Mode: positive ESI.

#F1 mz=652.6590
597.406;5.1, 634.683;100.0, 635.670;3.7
Best ion formula, uncertain: C42H86NO3+. Much of the strong signal is not assigned to this ion. Elutes at 67.2 min.

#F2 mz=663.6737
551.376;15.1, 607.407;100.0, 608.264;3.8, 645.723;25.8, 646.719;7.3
Best ion formula, uncertain: C43H87N2O2+. Another ion of the same compound would help confirm this. Much of the strong signal is not assigned to this ion. Elutes at 67.4 min.

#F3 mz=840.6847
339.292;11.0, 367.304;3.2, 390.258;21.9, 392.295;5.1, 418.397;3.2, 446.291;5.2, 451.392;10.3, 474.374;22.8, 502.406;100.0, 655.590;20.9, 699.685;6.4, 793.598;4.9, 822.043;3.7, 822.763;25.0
Best ion formula, uncertain: C49H95NO7P+. A better scan would help confirm this. Elutes at 67.5 min.

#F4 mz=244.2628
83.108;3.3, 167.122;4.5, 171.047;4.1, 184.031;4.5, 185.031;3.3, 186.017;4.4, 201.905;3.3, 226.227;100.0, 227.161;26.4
Best ion formula, uncertain: C15H34NO+. A better scan would help confirm this. Elutes at 67.8 min.

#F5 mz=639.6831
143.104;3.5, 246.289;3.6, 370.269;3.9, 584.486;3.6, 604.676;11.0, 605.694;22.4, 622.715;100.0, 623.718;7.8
Likely inorganic or metal-containing ion. Elutes at 67.8 min.

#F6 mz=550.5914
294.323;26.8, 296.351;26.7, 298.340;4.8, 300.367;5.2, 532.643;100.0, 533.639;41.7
Best ion formula, uncertain: C37H76NO+. Elutes at 68.0 min.

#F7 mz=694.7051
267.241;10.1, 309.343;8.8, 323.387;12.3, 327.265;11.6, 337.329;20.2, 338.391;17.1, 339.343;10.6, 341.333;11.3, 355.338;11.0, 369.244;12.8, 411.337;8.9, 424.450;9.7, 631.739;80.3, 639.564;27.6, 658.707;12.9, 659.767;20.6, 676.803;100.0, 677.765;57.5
Best ion formula, uncertain: C45H92NO3+. A better scan would help confirm this. Much of the strong signal is not assigned to this ion. Elutes at 68.1 min.

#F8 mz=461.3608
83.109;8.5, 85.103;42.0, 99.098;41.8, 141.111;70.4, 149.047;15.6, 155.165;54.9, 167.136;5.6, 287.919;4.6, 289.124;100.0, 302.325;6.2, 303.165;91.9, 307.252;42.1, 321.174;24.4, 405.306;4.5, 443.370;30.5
Ion formula C29H49O4+; adduct and structure open. A better scan would help confirm this. Much of the strong signal is not assigned to this ion. Elutes at 68.2 min.

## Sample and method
Organism or sample type: Homo sapiens
Acquired on: LTQ Orbitrap Velos
Time: 24 h
Treatment: icMERS-CoV infection
Extract: MPLEx chloroform phase (lipids)
Material: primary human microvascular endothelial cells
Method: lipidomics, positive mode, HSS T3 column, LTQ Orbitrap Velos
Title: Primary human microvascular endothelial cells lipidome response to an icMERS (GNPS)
